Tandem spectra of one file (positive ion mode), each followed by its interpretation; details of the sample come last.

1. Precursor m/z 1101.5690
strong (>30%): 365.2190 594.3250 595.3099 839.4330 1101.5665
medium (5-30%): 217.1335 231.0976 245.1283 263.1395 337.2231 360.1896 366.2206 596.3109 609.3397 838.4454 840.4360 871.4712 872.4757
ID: Tentative composition C55H78N11O13+. The selected precursor is its M+1 isotope peak. (p = 0.68). Elutes at 4.0 min.

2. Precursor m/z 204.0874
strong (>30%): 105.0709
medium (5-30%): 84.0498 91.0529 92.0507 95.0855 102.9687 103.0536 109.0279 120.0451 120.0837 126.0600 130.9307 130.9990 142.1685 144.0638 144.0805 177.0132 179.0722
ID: Tentative formulas, best first: C8H14NO5+, score 0.32; C9H18NS2+, score 0.08. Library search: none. Elutes at 5.3 min.

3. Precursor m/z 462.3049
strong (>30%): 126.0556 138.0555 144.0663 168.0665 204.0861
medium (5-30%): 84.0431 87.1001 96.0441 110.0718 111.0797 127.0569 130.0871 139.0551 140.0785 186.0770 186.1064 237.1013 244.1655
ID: Tentative composition C23H44NO8+. Class: Organooxygen compounds. (p = 0.57). Elutes at 5.0 min.
Annotated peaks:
  m/z 84.0431 C4H6NO+
  m/z 96.0441 C5H6NO+
  m/z 111.0797 C7H11O+
  m/z 126.0556 C6H8NO2+
  m/z 130.0871 C6H12NO2+
  m/z 138.0555 C7H8NO2+
  m/z 139.0551 C11H7+
  m/z 144.0663 C6H10NO3+
  m/z 168.0665 C8H10NO3+
  m/z 186.0770 C8H12NO4+
  m/z 204.0861 C8H14NO5+

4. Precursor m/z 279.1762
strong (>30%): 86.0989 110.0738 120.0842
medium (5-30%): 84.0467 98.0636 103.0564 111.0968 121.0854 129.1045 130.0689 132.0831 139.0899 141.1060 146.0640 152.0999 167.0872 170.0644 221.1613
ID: No formula scored well. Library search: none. Elutes at 3.1 min.

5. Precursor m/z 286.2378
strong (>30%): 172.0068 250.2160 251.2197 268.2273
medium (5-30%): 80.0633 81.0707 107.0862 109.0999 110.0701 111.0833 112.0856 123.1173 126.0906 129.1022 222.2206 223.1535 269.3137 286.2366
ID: Tentative composition C16H32NO3+. Some main peaks are unassigned, so the spectrum may be mixed. Elutes at 4.6 min.

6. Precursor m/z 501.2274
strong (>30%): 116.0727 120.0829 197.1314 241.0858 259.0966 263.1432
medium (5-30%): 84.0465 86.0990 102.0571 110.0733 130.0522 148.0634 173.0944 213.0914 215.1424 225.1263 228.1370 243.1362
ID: No formula scored well. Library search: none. Elutes at 3.0 min.

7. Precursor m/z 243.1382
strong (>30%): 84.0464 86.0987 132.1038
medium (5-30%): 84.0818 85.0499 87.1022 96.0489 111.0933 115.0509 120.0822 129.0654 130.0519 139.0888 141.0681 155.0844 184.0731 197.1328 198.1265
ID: Losses from the precursor: CH2O2 to 197.1328. By mass alone: 132.1038 C6H14NO2+, 111.0933 C6H11N2+, 84.0818 C5H10N+. No formula scored well. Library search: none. Elutes at 3.0 min.

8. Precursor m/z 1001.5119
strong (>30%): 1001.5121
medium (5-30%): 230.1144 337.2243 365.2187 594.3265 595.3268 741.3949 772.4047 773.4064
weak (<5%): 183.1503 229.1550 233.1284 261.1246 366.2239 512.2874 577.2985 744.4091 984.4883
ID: [M+H]+ of C50H68N10O12; a weak lead is CCC(C)C(NC(=O)C1CCCN1C(=O)CNC(=O)C1CCCN1C(=O)C(Cc1ccccc1)NC(=O)C1CCCN1C(=O)C(N)Cc1ccc(O)cc1)C(=O)N1CCCC1C(=O)NC(CC(N)=O)C(=O)O or something close to it. Class: Carboxylic acids and derivatives. (p = 0.51). Elutes at 3.8 min.
Annotated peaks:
  m/z 183.1503 C10H19N2O+
  m/z 229.1550 C11H21N2O3+
  m/z 984.4883 C50H66N9O12+ (loss of NH3)
  m/z 1001.5121 C50H69N10O12+ precursor
Candidates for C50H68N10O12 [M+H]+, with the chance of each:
  0.38 CCC(C)C(NC(=O)C1CCCN1C(=O)CNC(=O)C1CCCN1C(=O)C(Cc1ccccc1)NC(=O)C1CCCN1C(=O)C(N)Cc1ccc(O)cc1)C(=O)N1CCCC1C(=O)NC(CC(N)=O)C(=O)O
  0.62 something else

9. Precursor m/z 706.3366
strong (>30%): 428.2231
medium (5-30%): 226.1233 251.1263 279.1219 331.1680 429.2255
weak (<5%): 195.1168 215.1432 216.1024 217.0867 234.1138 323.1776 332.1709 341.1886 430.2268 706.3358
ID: Tentative formulas, best first: C43H48NO8+, score 0.11. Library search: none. Elutes at 3.3 min.

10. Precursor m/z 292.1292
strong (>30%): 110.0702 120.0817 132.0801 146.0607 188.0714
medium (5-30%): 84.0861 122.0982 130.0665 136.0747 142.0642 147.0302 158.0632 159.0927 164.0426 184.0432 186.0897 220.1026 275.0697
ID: The ion is C14H18N3O4+. Class: Carboxylic acids and derivatives. A better scan would help confirm this. (p = 0.93). Elutes at 2.3 min.
Annotated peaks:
  m/z 110.0702 C5H8N3+ (loss of C9H10O4)
  m/z 120.0817 C8H10N+ (loss of C6H8N2O4)
  m/z 122.0982 C8H12N+ (loss of C6H6N2O4)
  m/z 130.0665 C9H8N+ (loss of C5H10N2O4)
  m/z 132.0801 C9H10N+ (loss of C5H8N2O4)
  m/z 136.0747 C8H10NO+ (loss of C6H8N2O3)
  m/z 142.0642 C10H8N+ (loss of C4H10N2O4)
  m/z 146.0607 C9H8NO+ (loss of C5H10N2O3)
  m/z 159.0927 C10H11N2+ (loss of C4H7NO4)
  m/z 188.0714 C11H10NO2+ (loss of C3H8N2O2)
Candidates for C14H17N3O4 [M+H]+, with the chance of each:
  0.30 NC(CO)C(=O)NC(Cc1c[nH]c2ccccc12)C(=O)O
  0.03 Trp-Ser, NC(Cc1c[nH]c2ccccc12)C(=O)NC(CO)C(=O)O
  0.67 something else

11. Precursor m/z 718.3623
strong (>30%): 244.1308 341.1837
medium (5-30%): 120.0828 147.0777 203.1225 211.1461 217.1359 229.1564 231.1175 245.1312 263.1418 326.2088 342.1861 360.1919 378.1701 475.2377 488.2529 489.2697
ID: Tentative composition C34H52N7O8S+. (p = 0.58). Elutes at 3.6 min.
Annotated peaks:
  m/z 120.0828 C5H14NS+
  m/z 147.0777 C5H11N2O3+
  m/z 203.1225 C9H19N2OS+

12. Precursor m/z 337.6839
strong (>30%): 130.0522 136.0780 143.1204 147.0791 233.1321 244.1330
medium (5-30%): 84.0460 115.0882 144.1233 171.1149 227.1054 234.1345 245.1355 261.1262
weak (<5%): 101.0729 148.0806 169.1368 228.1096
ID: By mass alone: 115.0882 C5H11N2O+, 84.0460 C4H6NO+. No formula scored well. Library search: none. Elutes at 3.0 min.

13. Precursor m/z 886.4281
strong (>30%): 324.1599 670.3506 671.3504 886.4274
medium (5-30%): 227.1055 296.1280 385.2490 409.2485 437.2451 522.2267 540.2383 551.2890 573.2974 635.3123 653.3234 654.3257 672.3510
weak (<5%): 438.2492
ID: Likely formula C37H59N9O16 ([M+H]+, ion C37H60N9O16+). (p = 0.80). Elutes at 3.0 min.

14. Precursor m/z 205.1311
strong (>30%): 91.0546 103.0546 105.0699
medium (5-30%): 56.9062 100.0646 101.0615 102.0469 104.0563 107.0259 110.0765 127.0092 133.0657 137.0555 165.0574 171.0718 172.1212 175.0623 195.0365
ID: Tentative formulas, best first: C12H17N2O+, score 0.22. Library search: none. Elutes at 5.4 min.

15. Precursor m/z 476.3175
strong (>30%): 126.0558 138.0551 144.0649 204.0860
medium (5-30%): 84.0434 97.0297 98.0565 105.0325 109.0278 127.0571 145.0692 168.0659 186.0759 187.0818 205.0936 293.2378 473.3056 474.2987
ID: No formula scored well. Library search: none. Elutes at 5.2 min.

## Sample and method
Source given for the study: environmental samples
Mass spectrometer: maXis
Study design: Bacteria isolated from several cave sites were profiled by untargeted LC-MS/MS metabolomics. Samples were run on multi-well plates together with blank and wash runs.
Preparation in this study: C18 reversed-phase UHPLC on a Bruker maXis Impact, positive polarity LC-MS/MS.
Material: bacterial isolate
Setting: cave
Study: Cave Bacteria Metabolic Profiling
